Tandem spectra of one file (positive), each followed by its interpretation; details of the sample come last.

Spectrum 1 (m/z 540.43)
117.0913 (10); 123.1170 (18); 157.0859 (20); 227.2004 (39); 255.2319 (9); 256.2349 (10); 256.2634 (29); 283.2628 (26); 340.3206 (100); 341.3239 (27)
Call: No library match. Formula: undetermined. By mass alone: 123.1170 C9H15+, 117.0913 C6H13O2+. It comes off at 2011 s.

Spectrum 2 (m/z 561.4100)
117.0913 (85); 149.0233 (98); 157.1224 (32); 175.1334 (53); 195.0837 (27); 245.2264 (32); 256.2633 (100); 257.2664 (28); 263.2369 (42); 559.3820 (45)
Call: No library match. Formula: undetermined. By mass alone: 117.0913 C6H13O2+. It comes off at 2013 s.

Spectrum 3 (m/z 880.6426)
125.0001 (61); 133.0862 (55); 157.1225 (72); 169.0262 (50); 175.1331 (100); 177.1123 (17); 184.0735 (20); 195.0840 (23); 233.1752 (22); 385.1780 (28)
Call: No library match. Formula: undetermined. It comes off at 2014 s.

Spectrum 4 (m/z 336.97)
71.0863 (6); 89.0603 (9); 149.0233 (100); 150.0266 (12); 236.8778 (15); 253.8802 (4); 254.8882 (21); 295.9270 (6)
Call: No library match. Formula: undetermined. By mass alone: 89.0603 C4H9O2+, 71.0863 C5H11+. It comes off at 2015 s.

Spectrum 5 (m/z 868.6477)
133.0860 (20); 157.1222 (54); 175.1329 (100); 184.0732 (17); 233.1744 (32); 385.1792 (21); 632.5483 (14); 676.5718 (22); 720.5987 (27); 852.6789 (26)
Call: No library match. Formula: undetermined. It comes off at 2016 s.

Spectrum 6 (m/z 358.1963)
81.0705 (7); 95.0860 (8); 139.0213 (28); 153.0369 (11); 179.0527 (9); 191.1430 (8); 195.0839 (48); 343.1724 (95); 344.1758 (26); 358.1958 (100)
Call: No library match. Formula: undetermined. By mass alone: 95.0860 C7H11+, 81.0705 C6H9+. It comes off at 2016 s.

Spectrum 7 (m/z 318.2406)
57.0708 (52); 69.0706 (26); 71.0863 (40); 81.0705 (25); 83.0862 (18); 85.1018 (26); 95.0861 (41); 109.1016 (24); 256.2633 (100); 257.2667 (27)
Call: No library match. Formula: undetermined. By mass alone: 109.1016 C8H13+, 95.0861 C7H11+, 85.1018 C6H13+, 83.0862 C6H11+, 81.0705 C6H9+, 71.0863 C5H11+, 69.0706 C5H9+. It comes off at 2017 s.

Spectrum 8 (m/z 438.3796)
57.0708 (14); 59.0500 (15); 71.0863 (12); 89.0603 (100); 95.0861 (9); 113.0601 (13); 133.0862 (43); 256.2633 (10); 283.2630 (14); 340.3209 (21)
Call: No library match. Formula: undetermined. By mass alone: 113.0601 C6H9O2+, 95.0861 C7H11+, 89.0603 C4H9O2+, 71.0863 C5H11+, 59.0500 C3H7O+. Often a marker: 89.0603 (polyethylene glycol unit); isomers are possible. It comes off at 2018 s.

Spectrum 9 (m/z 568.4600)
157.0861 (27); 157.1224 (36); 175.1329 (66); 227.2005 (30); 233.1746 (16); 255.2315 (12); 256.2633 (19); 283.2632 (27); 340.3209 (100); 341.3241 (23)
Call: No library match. Formula: undetermined. It comes off at 2020 s.

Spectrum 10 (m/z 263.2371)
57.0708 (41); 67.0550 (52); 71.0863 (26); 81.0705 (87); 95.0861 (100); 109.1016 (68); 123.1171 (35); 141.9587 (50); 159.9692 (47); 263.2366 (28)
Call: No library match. Formula: undetermined. By mass alone: 123.1171 C9H15+, 109.1016 C8H13+, 95.0861 C7H11+, 81.0705 C6H9+, 71.0863 C5H11+, 67.0550 C5H7+. It comes off at 2022 s.

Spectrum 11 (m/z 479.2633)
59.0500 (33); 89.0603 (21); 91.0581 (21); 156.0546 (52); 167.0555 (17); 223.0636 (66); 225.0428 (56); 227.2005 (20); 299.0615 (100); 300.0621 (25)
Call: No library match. Formula: undetermined. By mass alone: 89.0603 C4H9O2+, 59.0500 C3H7O+. Often a marker: 89.0603 (polyethylene glycol unit); isomers are possible. It comes off at 2022 s.

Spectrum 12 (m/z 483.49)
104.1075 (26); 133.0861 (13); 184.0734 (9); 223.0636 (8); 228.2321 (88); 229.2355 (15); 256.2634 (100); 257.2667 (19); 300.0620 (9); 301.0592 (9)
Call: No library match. Formula: undetermined. By mass alone: 104.1075 C5H14NO+. Often a marker: 104.1075 (choline); isomers are possible. It comes off at 2023 s.

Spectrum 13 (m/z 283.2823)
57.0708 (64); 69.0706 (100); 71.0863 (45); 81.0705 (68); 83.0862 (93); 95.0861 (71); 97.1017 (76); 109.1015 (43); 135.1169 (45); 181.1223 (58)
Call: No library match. Formula: undetermined. By mass alone: 83.0862 C6H11+, 81.0705 C6H9+, 71.0863 C5H11+, 69.0706 C5H9+. It comes off at 2024 s.

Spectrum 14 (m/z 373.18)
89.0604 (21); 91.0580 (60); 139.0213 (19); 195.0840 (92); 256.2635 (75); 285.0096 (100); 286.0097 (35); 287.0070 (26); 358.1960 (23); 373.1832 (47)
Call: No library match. Formula: undetermined. By mass alone: 89.0604 C4H9O2+. Often a marker: 89.0604 (polyethylene glycol unit); isomers are possible. It comes off at 2025 s.

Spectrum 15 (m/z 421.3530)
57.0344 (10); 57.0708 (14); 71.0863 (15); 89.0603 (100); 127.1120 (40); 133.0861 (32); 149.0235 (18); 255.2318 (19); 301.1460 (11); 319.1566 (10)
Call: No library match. Formula: undetermined. By mass alone: 127.1120 C8H15O+, 89.0603 C4H9O2+, 71.0863 C5H11+. Often a marker: 89.0603 (polyethylene glycol unit); isomers are possible. It comes off at 2026 s.

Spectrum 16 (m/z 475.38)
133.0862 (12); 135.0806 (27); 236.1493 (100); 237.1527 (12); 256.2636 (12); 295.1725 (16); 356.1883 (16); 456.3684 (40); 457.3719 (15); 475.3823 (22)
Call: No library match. Formula: undetermined. It comes off at 2026 s.

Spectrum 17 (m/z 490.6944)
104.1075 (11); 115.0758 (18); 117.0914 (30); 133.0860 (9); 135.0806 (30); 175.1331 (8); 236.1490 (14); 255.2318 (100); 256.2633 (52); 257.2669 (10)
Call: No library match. Formula: undetermined. By mass alone: 117.0914 C6H13O2+, 115.0758 C6H11O2+, 104.1075 C5H14NO+. It comes off at 2027 s.

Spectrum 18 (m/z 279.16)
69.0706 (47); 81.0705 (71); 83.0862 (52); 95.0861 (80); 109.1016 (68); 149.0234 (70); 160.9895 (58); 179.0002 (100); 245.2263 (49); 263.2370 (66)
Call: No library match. Formula: undetermined. By mass alone: 109.1016 C8H13+, 95.0861 C7H11+, 83.0862 C6H11+, 81.0705 C6H9+, 69.0706 C5H9+. It comes off at 2028 s.

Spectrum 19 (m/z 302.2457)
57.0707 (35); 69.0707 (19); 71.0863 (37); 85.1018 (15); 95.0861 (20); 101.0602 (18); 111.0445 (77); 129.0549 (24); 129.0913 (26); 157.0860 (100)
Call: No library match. Formula: undetermined. By mass alone: 129.0913 C7H13O2+, 129.0549 C6H9O3+, 101.0602 C5H9O2+, 95.0861 C7H11+, 85.1018 C6H13+, 71.0863 C5H11+, 69.0707 C5H9+. It comes off at 2029 s.

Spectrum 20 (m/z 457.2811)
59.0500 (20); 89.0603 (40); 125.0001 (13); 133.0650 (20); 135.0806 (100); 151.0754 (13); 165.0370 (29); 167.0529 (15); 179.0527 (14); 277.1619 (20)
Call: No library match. Formula: undetermined. By mass alone: 135.0806 C9H11O+, 89.0603 C4H9O2+, 59.0500 C3H7O+. Often a marker: 89.0603 (polyethylene glycol unit); isomers are possible. It comes off at 2029 s.

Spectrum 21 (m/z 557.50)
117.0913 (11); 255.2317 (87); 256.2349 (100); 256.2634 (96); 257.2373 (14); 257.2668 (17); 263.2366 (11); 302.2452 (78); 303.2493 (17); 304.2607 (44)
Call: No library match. Formula: undetermined. By mass alone: 117.0913 C6H13O2+. It comes off at 2029 s.

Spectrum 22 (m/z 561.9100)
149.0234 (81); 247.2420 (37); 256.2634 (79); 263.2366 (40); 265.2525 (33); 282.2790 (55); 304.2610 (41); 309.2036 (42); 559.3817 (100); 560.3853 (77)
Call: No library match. Formula: undetermined. It comes off at 2030 s.

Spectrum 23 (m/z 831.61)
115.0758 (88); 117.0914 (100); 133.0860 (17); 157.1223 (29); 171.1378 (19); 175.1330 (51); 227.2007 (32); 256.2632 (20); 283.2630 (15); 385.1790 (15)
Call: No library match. Formula: undetermined. By mass alone: 117.0914 C6H13O2+, 115.0758 C6H11O2+. It comes off at 2031 s.

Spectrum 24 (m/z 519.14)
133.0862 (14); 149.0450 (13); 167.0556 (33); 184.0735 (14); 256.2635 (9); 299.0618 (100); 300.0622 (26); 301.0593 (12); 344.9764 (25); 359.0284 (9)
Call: Reads as siloxane background ion. (p = 0.95). It comes off at 2031 s.

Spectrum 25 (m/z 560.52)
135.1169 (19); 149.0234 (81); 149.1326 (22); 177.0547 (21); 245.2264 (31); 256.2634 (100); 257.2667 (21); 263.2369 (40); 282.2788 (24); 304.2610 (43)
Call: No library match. Formula: undetermined. By mass alone: 149.1326 C11H17+, 135.1169 C10H15+. It comes off at 2031 s.

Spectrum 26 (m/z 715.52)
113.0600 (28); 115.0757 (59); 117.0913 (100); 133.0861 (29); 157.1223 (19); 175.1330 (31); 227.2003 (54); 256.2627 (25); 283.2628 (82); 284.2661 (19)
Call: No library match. Formula: undetermined. By mass alone: 117.0913 C6H13O2+, 115.0757 C6H11O2+, 113.0600 C6H9O2+. It comes off at 2031 s.

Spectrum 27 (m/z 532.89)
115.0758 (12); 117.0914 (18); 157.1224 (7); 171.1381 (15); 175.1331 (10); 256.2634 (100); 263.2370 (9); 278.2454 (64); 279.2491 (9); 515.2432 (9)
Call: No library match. Formula: undetermined. By mass alone: 117.0914 C6H13O2+, 115.0758 C6H11O2+. It comes off at 2032 s.

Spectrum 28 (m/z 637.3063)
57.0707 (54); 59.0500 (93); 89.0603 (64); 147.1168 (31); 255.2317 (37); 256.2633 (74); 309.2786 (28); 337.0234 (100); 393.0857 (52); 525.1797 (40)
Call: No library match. Formula: undetermined. By mass alone: 89.0603 C4H9O2+, 59.0500 C3H7O+, 57.0707 C4H9+. Often a marker: 89.0603 (polyethylene glycol unit); isomers are possible. It comes off at 2032 s.

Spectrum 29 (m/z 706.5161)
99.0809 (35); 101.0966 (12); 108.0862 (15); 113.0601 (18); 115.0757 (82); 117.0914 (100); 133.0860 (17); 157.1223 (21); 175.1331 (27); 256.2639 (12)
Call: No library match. Formula: undetermined. By mass alone: 117.0914 C6H13O2+, 115.0757 C6H11O2+, 113.0601 C6H9O2+, 101.0966 C6H13O+, 99.0809 C6H11O+. It comes off at 2032 s.

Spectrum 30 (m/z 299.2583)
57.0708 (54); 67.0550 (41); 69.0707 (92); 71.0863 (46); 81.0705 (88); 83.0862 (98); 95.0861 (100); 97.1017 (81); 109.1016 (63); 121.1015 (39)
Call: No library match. Formula: undetermined. By mass alone: 109.1016 C8H13+, 97.1017 C7H13+, 95.0861 C7H11+, 83.0862 C6H11+, 81.0705 C6H9+, 71.0863 C5H11+, 69.0707 C5H9+, 67.0550 C5H7+. It comes off at 2032 s.

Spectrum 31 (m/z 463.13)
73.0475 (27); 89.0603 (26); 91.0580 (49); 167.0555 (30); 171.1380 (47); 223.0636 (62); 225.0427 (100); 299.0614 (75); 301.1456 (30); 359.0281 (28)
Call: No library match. Formula: undetermined. By mass alone: 89.0603 C4H9O2+. Often a marker: 89.0603 (polyethylene glycol unit); isomers are possible. It comes off at 2033 s.

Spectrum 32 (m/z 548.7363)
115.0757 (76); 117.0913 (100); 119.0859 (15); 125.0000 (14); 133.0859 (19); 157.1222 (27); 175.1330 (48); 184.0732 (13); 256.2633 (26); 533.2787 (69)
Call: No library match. Formula: undetermined. By mass alone: 119.0859 C9H11+, 117.0913 C6H13O2+, 115.0757 C6H11O2+. It comes off at 2033 s.

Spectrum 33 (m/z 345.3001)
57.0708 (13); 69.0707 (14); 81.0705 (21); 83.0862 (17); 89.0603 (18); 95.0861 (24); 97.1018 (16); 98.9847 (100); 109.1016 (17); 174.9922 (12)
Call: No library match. Formula: undetermined. By mass alone: 109.1016 C8H13+, 97.1018 C7H13+, 95.0861 C7H11+, 89.0603 C4H9O2+, 83.0862 C6H11+, 81.0705 C6H9+, 69.0707 C5H9+. Often a marker: 89.0603 (polyethylene glycol unit); isomers are possible. It comes off at 2033 s.

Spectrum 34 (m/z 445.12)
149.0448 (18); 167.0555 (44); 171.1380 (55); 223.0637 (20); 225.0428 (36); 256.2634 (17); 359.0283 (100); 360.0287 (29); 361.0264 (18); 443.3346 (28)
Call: Reads as siloxane background ion. (p = 0.95). It comes off at 2034 s.

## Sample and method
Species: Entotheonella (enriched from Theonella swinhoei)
MS platform: Q Exactive
Study design: Extracts of the marine sponge Theonella swinhoei (yellow chemotype) were compared with extracts of Entotheonella-enriched cell fractions obtained by differential centrifugation. The aim was to show which sponge natural products are associated with the Entotheonella symbiont.
Project: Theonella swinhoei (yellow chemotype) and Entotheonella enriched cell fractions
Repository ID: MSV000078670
